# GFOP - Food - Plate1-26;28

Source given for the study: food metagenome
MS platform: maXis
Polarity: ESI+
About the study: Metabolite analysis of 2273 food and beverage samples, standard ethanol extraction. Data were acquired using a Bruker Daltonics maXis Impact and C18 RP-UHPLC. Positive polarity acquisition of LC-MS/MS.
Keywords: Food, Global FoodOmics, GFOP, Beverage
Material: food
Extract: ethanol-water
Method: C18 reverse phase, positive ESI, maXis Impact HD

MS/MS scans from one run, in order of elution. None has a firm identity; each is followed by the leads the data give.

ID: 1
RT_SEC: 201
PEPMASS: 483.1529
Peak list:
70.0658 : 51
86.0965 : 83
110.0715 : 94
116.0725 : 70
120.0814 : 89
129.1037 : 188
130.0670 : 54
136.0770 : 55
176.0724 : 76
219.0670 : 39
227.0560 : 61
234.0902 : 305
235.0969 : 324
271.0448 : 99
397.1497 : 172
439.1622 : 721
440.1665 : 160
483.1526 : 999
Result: Precursor loses CO2 to 439.1622, C3H2O3 to 397.1497. Small ions: 129.1037 C6H13N2O+, 86.0965 C5H12N+, 70.0658 C4H8N+.

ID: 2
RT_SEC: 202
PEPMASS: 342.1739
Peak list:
84.0808 : 95 = C5H10N+
86.0973 : 336 = C5H12N+
101.0706 : 116
110.0722 : 77
116.0712 : 105 = C5H10NO2+
120.0818 : 160 = C8H10N+
129.1028 : 225
136.0641 : 113
142.1241 : 223 = C8H16NO+
143.1178 : 119
187.1463 : 999 = C14H19+
237.0952 : 131
265.0898 : 339
266.0927 : 86
282.0931 : 114
297.1157 : 341
299.1286 : 71 = C18H19O4+ (C2H5N lost)
342.1743 : 129
Result: Tentative composition C20H24NO4+. A better scan would help confirm this. Confidence 0.82.
Ranked candidates for C20H23NO4 [M+H]+: Magnoflorine, COc1cc2c3c(c1[O-])-c1c(ccc(OC)c1O)CC3[N+](C)(C)CC2: 30%; other: 70%

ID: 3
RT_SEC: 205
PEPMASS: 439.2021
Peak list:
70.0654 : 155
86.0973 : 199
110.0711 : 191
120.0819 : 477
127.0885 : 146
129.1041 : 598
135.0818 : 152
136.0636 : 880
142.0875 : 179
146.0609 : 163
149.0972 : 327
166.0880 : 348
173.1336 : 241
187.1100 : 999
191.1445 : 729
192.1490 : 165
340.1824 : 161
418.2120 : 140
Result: Small ions: 86.0973 C5H12N+, 70.0654 C4H8N+. Often a marker: 86.0973 (leucine or isoleucine immonium), 70.0654 (proline immonium); isomers are possible. Ranked ion formulas (unconfirmed): C28H27N2O3+, score 0.12.

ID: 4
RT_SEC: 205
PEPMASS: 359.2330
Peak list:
70.0658 : 215 = C4H8N+
86.0969 : 957 = C5H12N+
116.0722 : 426 = C5H10NO2+
120.0822 : 825 = C8H10N+
129.1026 : 542 = C6H13N2O+
132.1024 : 256 = C6H14NO2+
141.1039 : 778
144.1042 : 231
146.0613 : 268 = C9H8NO+
155.1198 : 831
159.0921 : 249 = C10H11N2+
183.1149 : 416 = C14H15+
187.0836 : 279
188.0720 : 760 = C11H10NO2+
200.1420 : 815 = C14H18N+
201.1258 : 838 = C14H17O+
213.1262 : 999
216.1170 : 230
Result: C16H31N4O5+; most likely C16H30N4O5 as [M+H]+. No structure assigned. A better scan would help confirm this. Confidence 0.71.
Ranked candidates for C16H30N4O5 [M+H]+: Asn-Leu-Leu, CC(C)CC(NC(=O)C(CC(C)C)NC(=O)C(N)CC(N)=O)C(=O)O: 21%; other: 79%

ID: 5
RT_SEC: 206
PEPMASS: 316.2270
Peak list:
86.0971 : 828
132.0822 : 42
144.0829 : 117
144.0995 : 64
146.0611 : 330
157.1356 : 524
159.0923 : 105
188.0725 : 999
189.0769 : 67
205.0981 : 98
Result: Tentative composition C15H30N3O4+. A better scan would help confirm this. Some main peaks are unassigned, so the spectrum may be mixed.

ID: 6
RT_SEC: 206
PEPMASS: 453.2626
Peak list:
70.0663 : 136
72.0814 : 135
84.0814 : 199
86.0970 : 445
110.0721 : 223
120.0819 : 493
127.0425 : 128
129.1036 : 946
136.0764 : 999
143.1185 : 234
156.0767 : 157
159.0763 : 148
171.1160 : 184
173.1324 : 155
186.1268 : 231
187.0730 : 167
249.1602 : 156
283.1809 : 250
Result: Small ions: 129.1036 C6H13N2O+, 86.0970 C5H12N+, 84.0814 C5H10N+, 72.0814 C4H10N+, 70.0663 C4H8N+. Often a marker: 86.0970 (leucine or isoleucine immonium), 84.0814 (lysine or pipecolate immonium); isomers are possible.

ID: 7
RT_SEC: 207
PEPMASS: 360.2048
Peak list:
70.0655 : 289 = C4H8N+
84.0813 : 194 = C5H10N+
86.0975 : 498 = C5H12N+
116.0719 : 292 = C5H10NO2+
120.0812 : 716 = C8H10N+
129.1046 : 249
132.0825 : 192
141.1042 : 307
155.1189 : 229
156.1045 : 320
166.0888 : 193
183.1155 : 247 = C14H15+
187.1096 : 234 = C13H15O+
200.1396 : 184
201.1256 : 908 = C14H17O+
212.0941 : 169
213.1263 : 999 = C15H17O+
217.1384 : 143
Result: Tentative composition C17H30NO7+. This spectrum alone may not be enough to confirm it. Confidence 0.58.

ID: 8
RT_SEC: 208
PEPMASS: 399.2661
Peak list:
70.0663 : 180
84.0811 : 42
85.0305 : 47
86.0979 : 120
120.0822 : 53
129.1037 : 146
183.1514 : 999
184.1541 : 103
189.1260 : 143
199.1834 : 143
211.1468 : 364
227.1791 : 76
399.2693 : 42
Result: Small ions: 129.1037 C6H13N2O+, 86.0979 C5H12N+, 70.0663 C4H8N+. Often a marker: 70.0663 (proline immonium); isomers are possible.

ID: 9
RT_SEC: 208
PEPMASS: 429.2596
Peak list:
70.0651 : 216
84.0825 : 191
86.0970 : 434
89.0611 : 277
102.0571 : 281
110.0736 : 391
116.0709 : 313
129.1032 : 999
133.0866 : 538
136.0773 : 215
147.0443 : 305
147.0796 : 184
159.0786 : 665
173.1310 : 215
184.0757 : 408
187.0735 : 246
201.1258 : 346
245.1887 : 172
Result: Small ions: 116.0709 C5H10NO2+, 89.0611 C4H9O2+, 86.0970 C5H12N+, 84.0825 C5H10N+, 70.0651 C4H8N+. Often a marker: 89.0611 (polyethylene glycol unit), 84.0825 (lysine or pipecolate immonium), 70.0651 (proline immonium); isomers are possible. Ranked ion formulas (unconfirmed): C21H37N2O7+, score 0.16.

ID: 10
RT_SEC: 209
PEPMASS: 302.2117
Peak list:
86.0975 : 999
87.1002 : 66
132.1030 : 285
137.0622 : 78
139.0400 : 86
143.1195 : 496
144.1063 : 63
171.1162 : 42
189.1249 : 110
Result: Small ions: 143.1195 C7H15N2O+, 86.0975 C5H12N+. Often a marker: 86.0975 (leucine or isoleucine immonium); isomers are possible.

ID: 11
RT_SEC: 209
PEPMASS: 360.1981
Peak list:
86.0977 : 154 = C5H12N+
116.0717 : 48 = C5H10NO2+
120.0818 : 141 = C8H10N+
141.1034 : 134
156.1040 : 307
183.1141 : 64
184.0985 : 42 = C9H14NO3+
201.1259 : 999 = C14H17O+
202.1293 : 89
213.1261 : 172 = C15H17O+
Result: Tentative composition C17H30NO7+. This spectrum alone may not be enough to confirm it. Confidence 0.56.

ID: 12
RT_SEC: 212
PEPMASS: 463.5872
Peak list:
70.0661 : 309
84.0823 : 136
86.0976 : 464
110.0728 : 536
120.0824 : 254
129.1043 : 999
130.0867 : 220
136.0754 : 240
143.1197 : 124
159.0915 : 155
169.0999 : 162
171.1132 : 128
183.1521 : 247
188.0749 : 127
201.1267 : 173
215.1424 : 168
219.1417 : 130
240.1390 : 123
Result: Small ions: 86.0976 C5H12N+, 84.0823 C5H10N+, 70.0661 C4H8N+. Often a marker: 86.0976 (leucine or isoleucine immonium), 70.0661 (proline immonium); isomers are possible.

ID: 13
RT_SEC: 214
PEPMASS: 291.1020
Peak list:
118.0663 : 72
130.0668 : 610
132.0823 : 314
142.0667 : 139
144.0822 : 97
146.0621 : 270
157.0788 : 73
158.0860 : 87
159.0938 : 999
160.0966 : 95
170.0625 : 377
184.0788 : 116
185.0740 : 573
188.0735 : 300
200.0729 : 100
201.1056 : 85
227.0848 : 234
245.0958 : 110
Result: Precursor loses CH2O2 to 245.0958, CH2O2 + H2O to 227.0848. Ranked ion formulas (unconfirmed): C11H19N2O5S+, score 0.37.

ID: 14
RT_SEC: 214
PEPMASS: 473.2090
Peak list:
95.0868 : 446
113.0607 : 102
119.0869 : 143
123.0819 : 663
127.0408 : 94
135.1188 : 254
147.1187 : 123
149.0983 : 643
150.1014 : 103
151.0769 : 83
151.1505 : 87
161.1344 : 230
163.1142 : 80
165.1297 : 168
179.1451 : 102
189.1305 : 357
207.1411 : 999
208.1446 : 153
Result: Tentative composition C26H31O8+. What was isolated is the M+2 isotope of that ion.

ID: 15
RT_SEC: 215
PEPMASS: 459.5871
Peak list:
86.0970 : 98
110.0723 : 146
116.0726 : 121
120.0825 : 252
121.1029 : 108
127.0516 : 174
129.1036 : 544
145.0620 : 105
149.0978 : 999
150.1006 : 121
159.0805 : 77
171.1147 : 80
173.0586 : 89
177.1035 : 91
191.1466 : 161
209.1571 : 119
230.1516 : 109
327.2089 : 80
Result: Small ions: 129.1036 C6H13N2O+, 86.0970 C5H12N+.

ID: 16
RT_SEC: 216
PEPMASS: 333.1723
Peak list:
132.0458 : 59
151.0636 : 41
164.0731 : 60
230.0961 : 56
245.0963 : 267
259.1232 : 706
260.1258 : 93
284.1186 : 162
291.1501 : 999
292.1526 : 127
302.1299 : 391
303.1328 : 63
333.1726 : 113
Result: Reads as metal adduct ion. Confidence 0.52.

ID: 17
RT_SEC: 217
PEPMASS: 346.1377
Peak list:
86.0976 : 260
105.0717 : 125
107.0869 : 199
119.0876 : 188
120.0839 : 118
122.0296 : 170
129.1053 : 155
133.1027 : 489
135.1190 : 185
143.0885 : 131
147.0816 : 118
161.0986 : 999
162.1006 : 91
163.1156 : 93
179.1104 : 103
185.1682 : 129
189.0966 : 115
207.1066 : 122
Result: Tentative composition C15H21N3NaO5+. This spectrum alone may not be enough to confirm it. Some main peaks are unassigned, so the spectrum may be mixed.

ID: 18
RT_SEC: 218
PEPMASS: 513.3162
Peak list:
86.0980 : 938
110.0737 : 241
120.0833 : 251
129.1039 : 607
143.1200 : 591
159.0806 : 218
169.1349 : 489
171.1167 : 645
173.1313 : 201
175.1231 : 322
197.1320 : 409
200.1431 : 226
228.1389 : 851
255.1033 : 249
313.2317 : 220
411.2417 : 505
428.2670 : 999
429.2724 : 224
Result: Small ions: 169.1349 C9H17N2O+, 129.1039 C6H13N2O+, 86.0980 C5H12N+. Often a marker: 86.0980 (leucine or isoleucine immonium); isomers are possible. Ranked ion formulas (unconfirmed): C26H45N2O8+, score 0.09.

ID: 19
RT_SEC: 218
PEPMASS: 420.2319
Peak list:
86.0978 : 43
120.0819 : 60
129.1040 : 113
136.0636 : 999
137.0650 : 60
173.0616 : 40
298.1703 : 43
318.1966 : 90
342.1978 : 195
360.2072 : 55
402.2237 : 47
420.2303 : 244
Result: Ranked ion formulas (unconfirmed): C22H34N3O3S+, score 0.16.

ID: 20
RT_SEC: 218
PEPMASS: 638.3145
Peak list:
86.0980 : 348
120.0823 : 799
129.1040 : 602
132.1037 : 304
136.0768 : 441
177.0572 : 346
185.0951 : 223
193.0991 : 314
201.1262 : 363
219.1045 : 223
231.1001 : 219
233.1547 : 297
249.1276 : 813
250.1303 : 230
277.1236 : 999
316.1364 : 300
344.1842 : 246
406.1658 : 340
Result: Small ions: 86.0980 C5H12N+. Often a marker: 86.0980 (leucine or isoleucine immonium); isomers are possible. Ranked ion formulas (unconfirmed): C39H44NO7+, score 0.11; C32H48NO12+, score 0.09.

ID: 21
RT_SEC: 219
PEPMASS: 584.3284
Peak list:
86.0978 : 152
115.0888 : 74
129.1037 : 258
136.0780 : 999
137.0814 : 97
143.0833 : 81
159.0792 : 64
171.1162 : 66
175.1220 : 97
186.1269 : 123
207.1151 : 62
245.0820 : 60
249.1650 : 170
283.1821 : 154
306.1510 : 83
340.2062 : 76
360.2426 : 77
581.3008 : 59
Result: Tentative composition C26H50NO13+. Another ion of the same compound would help confirm this. Some main peaks are unassigned, so the spectrum may be mixed.

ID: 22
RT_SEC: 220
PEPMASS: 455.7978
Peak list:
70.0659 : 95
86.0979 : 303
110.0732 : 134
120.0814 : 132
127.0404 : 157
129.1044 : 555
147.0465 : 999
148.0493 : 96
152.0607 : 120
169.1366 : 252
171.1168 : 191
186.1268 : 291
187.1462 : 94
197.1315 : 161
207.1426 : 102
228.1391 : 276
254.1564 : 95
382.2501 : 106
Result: Small ions: 86.0979 C5H12N+, 70.0659 C4H8N+. Often a marker: 86.0979 (leucine or isoleucine immonium); isomers are possible.

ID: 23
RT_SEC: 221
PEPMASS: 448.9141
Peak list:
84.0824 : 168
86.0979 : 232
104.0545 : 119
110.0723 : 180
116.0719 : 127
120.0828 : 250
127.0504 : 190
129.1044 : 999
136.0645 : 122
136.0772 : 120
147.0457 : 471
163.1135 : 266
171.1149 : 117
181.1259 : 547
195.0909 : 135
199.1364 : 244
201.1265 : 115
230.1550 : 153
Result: Small ions: 116.0719 C5H10NO2+, 86.0979 C5H12N+, 84.0824 C5H10N+. Often a marker: 86.0979 (leucine or isoleucine immonium), 84.0824 (lysine or pipecolate immonium); isomers are possible.

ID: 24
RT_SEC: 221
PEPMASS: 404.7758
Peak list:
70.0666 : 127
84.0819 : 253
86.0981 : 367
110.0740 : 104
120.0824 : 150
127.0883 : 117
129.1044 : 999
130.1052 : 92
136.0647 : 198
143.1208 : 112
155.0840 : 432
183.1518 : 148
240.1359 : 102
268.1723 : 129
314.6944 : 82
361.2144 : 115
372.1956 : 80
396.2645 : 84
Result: Small ions: 86.0981 C5H12N+, 84.0819 C5H10N+, 70.0666 C4H8N+. Often a marker: 86.0981 (leucine or isoleucine immonium), 84.0819 (lysine or pipecolate immonium); isomers are possible.

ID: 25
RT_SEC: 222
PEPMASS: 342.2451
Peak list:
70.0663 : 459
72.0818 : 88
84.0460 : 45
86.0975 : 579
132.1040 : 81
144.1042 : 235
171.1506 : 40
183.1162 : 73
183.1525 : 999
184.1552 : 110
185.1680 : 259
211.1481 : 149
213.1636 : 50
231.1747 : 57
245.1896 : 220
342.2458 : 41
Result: Small ions: 86.0975 C5H12N+, 72.0818 C4H10N+, 70.0663 C4H8N+. Often a marker: 86.0975 (leucine or isoleucine immonium), 70.0663 (proline immonium); isomers are possible.
